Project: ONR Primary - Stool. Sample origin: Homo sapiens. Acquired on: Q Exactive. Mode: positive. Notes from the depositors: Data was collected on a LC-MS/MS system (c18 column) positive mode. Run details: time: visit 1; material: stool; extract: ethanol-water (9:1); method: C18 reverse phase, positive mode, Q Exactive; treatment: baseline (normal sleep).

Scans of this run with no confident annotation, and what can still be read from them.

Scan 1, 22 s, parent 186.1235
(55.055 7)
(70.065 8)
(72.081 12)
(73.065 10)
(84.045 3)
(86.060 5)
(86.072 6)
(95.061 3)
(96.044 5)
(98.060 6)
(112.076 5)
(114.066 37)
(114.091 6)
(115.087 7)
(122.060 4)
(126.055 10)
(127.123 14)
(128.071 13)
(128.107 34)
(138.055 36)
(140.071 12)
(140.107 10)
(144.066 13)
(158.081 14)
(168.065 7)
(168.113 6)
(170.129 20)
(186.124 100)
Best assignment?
Ion C8H16N3O2+, likely [M+H]+ of C8H15N3O2; structure open. Estimated probability 0.78.
Peaks: 55.055 C4H7+; 70.065 C4H8N+; 72.081 C4H10N+; 73.065 C4H9O+; 84.045 C4H6NO+; 86.060 C4H8NO+; 86.072 C3H8N3+; 95.061 C5H7N2+ (loss of C3H9NO2); 96.044 C5H6NO+ (loss of C3H10N2O); 98.060 C5H8NO+ (loss of C3H8N2O); 112.076 C6H10NO+ (loss of C2H6N2O); 114.066 C4H8N3O+ (loss of C4H8O); 114.091 C6H12NO+ (loss of C2H4N2O); 115.087 C5H11N2O+ (loss of C3H5NO); 122.060 C7H8NO+ (loss of CH8N2O); 126.055 C6H8NO2+ (loss of C2H8N2); 127.123 C7H15N2+ (loss of CHNO2); 128.071 C6H10NO2+ (loss of C2H6N2); 128.107 C7H14NO+ (loss of CH2N2O); 140.071 C7H10NO2+ (loss of CH6N2); 168.113 C8H14N3O+ (loss of H2O); 186.124 precursor

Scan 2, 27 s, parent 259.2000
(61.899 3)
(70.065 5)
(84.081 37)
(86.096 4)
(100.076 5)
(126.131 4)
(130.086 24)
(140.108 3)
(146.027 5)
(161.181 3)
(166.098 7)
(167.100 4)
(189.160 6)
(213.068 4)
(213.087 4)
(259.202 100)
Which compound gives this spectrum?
Small ions: 130.086 C6H12NO2+, 100.076 C5H10NO+, 86.096 C5H12N+, 84.081 C5H10N+, 70.065 C4H8N+.

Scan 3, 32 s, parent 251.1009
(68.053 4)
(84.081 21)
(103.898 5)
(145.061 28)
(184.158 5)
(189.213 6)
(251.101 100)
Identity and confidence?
Small ions: 145.061 C5H9N2O3+, 84.081 C5H10N+.
